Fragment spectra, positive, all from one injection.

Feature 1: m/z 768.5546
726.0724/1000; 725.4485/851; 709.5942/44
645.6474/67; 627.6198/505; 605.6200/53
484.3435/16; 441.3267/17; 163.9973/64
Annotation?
Ion formula probably C41H80NNaO8P+. Much of the strong signal is not assigned to this ion. Retention time: 22.5 min.

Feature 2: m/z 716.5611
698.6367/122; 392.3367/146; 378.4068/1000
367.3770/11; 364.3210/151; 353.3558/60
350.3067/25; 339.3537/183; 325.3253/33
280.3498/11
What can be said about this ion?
Ion formula probably C40H79NO7P+. This scan alone may not settle the call. Retention time: 22.6 min.

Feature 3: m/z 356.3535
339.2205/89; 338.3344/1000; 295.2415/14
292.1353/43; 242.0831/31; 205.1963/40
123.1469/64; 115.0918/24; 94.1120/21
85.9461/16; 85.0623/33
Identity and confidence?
The ion is C22H46NO2+. Much of the strong signal is not assigned to this ion. Retention time: 22.6 min.

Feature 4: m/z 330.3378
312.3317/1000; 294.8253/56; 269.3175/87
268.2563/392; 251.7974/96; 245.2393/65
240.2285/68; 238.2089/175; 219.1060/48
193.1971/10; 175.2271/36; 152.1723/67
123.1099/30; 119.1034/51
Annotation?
Ion formula probably C20H44NO2+. Retention time: 22.6 min.

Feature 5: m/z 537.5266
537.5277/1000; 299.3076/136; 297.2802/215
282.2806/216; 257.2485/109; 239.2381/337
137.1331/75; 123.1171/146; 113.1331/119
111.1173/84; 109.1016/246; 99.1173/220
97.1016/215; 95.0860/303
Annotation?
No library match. Tentative formulas, best first: C35H69O3+, score 0.62. If right, neutral C35H68O3, [M+H]+. Assuming C35H69O3+: main product ions: 297.2802 C19H37O2+, 257.2485 C16H33O2+, 239.2381 C16H31O+, 137.1331 C10H17+, 123.1171 C9H15+, 113.1331 C8H17+, 111.1173 C8H15+, 109.1016 C8H13+, 99.1173 C7H15+, 97.1016 C7H13+, 95.0860 C7H11+. Retention time: 22.7 min.

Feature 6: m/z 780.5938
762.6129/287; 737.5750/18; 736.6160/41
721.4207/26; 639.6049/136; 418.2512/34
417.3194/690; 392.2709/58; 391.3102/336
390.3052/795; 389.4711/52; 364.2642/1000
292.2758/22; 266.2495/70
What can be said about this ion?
Ion formula probably C45H83NO7P+. Class: Glycerophospholipids. Confidence 0.79. Retention time: 22.7 min.
Assigned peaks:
  m/z 266.2495 C17H32NO+
  m/z 364.2642 C25H34NO+

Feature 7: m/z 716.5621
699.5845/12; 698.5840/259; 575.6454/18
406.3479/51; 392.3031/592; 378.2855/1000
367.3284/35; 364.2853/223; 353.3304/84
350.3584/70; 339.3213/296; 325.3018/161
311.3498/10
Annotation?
Ion formula probably C40H79NO7P+. This scan alone may not settle the call. Retention time: 22.7 min.

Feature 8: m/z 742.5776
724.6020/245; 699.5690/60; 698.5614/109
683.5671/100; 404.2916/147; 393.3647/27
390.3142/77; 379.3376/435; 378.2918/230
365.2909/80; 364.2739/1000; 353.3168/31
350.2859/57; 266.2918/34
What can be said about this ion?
Ion formula probably C42H81NO7P+. This scan alone may not settle the call. Retention time: 22.8 min.

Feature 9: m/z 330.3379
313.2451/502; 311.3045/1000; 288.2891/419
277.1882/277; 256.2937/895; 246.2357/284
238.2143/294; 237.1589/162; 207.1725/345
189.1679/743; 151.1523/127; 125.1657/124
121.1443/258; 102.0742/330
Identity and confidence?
Ion formula probably C20H44NO2+. Much of the strong signal is not assigned to this ion. Retention time: 22.8 min.

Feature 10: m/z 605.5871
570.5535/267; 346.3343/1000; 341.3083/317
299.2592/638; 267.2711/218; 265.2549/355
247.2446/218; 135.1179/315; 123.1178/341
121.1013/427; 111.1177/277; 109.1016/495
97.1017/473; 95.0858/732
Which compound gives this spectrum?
Reads as inorganic or metal-containing ion. This scan alone may not settle the call. Confidence 0.78. Retention time: 22.8 min.

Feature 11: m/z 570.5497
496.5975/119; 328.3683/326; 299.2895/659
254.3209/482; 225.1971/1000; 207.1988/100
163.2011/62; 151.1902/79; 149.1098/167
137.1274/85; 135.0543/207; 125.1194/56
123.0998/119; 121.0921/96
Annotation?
Ion formula probably C35H72NO4+. This scan alone may not settle the call. Much of the strong signal is not assigned to this ion. Retention time: 22.8 min.

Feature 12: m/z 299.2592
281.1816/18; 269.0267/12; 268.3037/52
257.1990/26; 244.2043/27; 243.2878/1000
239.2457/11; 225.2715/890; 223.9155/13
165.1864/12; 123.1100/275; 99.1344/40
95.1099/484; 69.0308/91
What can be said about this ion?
The ion is C18H35O3+. This scan alone may not settle the call. Much of the strong signal is not assigned to this ion. Retention time: 22.9 min.

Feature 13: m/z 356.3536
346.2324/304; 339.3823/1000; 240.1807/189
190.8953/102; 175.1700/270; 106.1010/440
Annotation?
The ion is C22H46NO2+. Much of the strong signal is not assigned to this ion. Retention time: 23.0 min.

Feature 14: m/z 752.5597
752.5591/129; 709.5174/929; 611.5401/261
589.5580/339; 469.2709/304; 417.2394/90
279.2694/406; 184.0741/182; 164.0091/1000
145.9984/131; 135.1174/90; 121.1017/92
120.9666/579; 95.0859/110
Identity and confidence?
Ion formula probably C41H80NNaO7P+. Class: Glycerophospholipids. This scan alone may not settle the call. Confidence 0.87. Retention time: 23.1 min.
Assigned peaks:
  m/z 95.0859 C7H11+
  m/z 121.1017 C9H13+
  m/z 135.1174 C10H15+
  m/z 145.9984 C2H6NNaO3P+
  m/z 164.0091 C2H8NNaO4P+
  m/z 279.2694 C19H35O+
  m/z 417.2394 C19H39NaO6P+
  m/z 469.2709 C23H43NaO6P+
  m/z 589.5580 C39H73O3+
  m/z 611.5401 C39H72NaO3+
  m/z 709.5174 C39H75NaO7P+ (C2H5N lost)
  m/z 752.5591 precursor

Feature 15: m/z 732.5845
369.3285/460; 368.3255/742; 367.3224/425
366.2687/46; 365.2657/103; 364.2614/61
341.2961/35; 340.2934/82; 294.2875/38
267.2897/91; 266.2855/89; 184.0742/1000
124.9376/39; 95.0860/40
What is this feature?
Ion formula probably C41H81NO7P+. What was isolated is the M+2 isotope of that ion. Confidence 0.69. Retention time: 23.1 min.

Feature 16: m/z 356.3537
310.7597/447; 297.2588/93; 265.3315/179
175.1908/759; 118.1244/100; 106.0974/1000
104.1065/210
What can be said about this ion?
Ion C22H46NO2+, likely [M+H]+ of C22H45NO2; structure open. Much of the strong signal is not assigned to this ion. Retention time: 23.1 min.

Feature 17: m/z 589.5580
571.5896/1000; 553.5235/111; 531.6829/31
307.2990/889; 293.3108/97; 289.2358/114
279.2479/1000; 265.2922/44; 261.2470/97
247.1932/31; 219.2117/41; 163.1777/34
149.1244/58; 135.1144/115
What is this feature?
Ion formula probably C39H73O3+. This scan alone may not settle the call. Much of the strong signal is not assigned to this ion. Retention time: 23.1 min.

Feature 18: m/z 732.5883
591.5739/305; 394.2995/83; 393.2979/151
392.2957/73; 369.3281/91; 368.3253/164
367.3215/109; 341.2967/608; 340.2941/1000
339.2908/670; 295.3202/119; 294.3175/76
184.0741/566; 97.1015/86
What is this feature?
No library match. Formula: undetermined. By mass alone: 97.1015 C7H13+. Retention time: 23.2 min.

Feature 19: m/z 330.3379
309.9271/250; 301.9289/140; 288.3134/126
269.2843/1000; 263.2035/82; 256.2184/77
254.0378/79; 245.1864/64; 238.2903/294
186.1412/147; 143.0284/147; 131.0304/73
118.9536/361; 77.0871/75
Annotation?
The ion is C20H44NO2+. Much of the strong signal is not assigned to this ion. Retention time: 23.3 min.

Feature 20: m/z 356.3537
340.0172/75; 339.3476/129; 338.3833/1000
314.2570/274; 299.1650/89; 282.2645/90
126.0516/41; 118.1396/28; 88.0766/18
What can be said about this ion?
The ion is C22H46NO2+. Much of the strong signal is not assigned to this ion. Retention time: 23.3 min.

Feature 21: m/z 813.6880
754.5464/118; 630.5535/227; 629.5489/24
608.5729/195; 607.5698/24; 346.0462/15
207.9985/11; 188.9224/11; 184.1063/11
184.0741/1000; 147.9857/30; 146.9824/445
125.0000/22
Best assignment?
Probably SM 42:2;O2, C47H93N2O6P, as [M+H]+. Another ion of the same compound would help confirm this. Confidence 0.88. Retention time: 23.3 min.
Assigned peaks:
  m/z 184.0741 C5H15NO4P+

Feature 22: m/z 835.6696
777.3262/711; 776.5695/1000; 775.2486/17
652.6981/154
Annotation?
The ion is C47H93N2NaO6P+. This scan alone may not settle the call. Much of the strong signal is not assigned to this ion. Retention time: 23.3 min.

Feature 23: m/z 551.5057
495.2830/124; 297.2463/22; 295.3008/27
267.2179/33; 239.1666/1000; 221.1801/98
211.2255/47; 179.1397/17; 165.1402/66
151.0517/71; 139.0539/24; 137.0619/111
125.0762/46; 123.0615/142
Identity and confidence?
Ion formula probably C35H67O4+. This scan alone may not settle the call. Much of the strong signal is not assigned to this ion. Retention time: 23.4 min.

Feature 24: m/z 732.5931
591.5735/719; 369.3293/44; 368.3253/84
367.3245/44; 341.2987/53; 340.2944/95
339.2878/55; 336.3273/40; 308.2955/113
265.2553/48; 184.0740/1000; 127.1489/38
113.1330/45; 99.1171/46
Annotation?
Ion formula probably C41H83NO7P+. Class: Glycerophospholipids. Confidence 0.81. Retention time: 23.4 min.
Assigned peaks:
  m/z 99.1171 C7H15+
  m/z 113.1330 C8H17+
  m/z 184.0740 C5H15NO4P+
  m/z 308.2955 C20H38NO+
  m/z 591.5735 C39H75O3+

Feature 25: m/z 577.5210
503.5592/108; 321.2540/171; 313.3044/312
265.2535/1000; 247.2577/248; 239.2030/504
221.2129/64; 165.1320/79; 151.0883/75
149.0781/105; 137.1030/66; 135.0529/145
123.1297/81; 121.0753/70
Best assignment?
Ion formula probably C37H69O4+. Much of the strong signal is not assigned to this ion. Retention time: 23.5 min.

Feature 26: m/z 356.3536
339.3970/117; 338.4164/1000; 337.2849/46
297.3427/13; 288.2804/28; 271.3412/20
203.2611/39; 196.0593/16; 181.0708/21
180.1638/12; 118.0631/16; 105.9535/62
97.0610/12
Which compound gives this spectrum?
The ion is C22H46NO2+. Much of the strong signal is not assigned to this ion. Retention time: 23.5 min.

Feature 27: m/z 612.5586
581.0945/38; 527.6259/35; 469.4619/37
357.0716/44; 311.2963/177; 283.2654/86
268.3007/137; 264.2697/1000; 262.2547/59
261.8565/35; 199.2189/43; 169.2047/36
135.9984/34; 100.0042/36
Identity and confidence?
Ion formula probably C37H74NO5+. Confidence 0.81. Retention time: 23.6 min.
Assigned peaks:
  m/z 262.2547 C18H32N+
  m/z 264.2697 C18H34N+
  m/z 268.3007 C18H38N+
  m/z 283.2654 C18H35O2+
  m/z 311.2963 C20H39O2+

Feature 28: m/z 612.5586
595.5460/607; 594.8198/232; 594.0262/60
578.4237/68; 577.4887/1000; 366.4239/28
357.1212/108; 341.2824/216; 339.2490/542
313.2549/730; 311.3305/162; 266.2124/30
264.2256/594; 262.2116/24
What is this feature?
Ion formula probably C37H74NO5+. Much of the strong signal is not assigned to this ion. Retention time: 23.6 min.

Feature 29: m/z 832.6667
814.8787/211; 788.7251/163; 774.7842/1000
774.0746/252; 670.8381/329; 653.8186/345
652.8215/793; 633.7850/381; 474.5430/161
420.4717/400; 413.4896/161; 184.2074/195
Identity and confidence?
Ion formula probably C48H91NNaO8+. Another ion of the same compound would help confirm this. Retention time: 23.6 min.

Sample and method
Organism or sample type: Homo sapiens
MS platform: LTQ Orbitrap Velos
Treatment: GFP plasmid
Time: 48 h
Material: cells
Strain: HEK293T
Dataset: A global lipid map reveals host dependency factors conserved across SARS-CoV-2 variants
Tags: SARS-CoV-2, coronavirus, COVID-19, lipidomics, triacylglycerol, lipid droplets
